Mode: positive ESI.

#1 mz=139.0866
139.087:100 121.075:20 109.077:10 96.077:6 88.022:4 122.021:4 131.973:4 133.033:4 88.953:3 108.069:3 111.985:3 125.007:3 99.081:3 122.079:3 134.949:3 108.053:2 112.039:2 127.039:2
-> Likely formula C7H10N2O ([M+H]+, ion C7H11N2O+). RT = 11.0 min

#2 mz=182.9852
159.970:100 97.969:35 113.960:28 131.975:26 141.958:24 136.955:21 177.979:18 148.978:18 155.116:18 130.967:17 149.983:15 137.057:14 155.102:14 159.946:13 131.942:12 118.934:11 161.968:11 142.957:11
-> Reads as inorganic or metal-containing ion. RT = 11.1 min

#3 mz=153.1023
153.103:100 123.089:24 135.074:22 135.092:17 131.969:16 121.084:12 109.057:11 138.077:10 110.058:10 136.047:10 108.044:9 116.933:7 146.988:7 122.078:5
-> Likely formula C8H12N2O ([M+H]+, ion C8H13N2O+). RT = 11.3 min

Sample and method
Sample origin: Escherichia coli
Mass spectrometer: maXis 4G
Preparation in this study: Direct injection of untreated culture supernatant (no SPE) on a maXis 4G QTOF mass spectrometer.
Sample: material: culture supernatant; setting: American Gut bloom isolates; extract: untreated, no SPE; method: direct injection, maXis 4G
Title: AMG Bloom Attack untreated supernatant
